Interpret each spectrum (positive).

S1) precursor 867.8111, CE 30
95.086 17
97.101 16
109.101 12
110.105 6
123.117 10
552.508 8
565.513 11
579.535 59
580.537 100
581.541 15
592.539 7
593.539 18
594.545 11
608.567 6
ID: Best ion formula, uncertain: C53H107N2O6+. RT 21.3 min.

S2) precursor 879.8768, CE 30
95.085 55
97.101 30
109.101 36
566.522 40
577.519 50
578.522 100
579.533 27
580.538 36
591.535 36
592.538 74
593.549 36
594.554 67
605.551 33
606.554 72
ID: By mass alone: 109.101 C8H13+, 97.101 C7H13+, 95.085 C7H11+. RT 21.4 min.

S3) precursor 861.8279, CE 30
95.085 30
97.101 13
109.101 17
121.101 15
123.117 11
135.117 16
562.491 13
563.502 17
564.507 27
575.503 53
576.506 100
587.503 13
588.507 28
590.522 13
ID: By mass alone: 135.117 C10H15+, 123.117 C9H15+, 121.101 C9H13+, 109.101 C8H13+, 97.101 C7H13+, 95.085 C7H11+. The spectrum may be mixed. RT 20.9 min.

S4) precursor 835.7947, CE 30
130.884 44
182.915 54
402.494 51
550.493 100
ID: Best ion formula, uncertain: C53H104NO5+. The selected precursor is its M+1 isotope peak. RT 21.3 min.

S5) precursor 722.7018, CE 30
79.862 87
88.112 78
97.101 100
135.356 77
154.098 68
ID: Best ion formula, uncertain: C46H92NO4+. Confidence 0.53. RT 21.1 min.
Peak assignments: 97.101 = C7H13+

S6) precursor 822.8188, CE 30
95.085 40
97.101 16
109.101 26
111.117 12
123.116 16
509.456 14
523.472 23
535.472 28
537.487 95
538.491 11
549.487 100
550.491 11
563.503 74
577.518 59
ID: By mass alone: 123.116 C9H15+, 111.117 C8H15+, 109.101 C8H13+, 97.101 C7H13+, 95.085 C7H11+. The spectrum may be mixed. RT 21.0 min.

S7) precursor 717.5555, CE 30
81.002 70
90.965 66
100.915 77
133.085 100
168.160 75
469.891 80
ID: Best ion formula, uncertain: C36H78NO12+. The selected precursor is its M+1 isotope peak. RT 21.1 min.

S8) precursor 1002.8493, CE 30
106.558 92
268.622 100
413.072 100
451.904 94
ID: Best ion formula, uncertain: C63H113NNaO6+. This ion alone may not settle the call. Some main peaks are unassigned, so the spectrum may be mixed. RT 21.2 min.

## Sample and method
Source: Caenorhabditis elegans
MS platform: Thermo Orbitrap ID-X Tribrid
Sample metadata: method: positive mode lipidomics, C18; time: day 1 adult; medium: NGM plates with OP50, 51 mM NaCl; material: whole worms (day 1 adults); genotype: osm-8(dr170) ptr-23(dr180) double mutant; chromatography: Reversed phase; Thermo Accucore Vanquish C18+ UHPLC (100 x 2.1mm, 1.5um)
Data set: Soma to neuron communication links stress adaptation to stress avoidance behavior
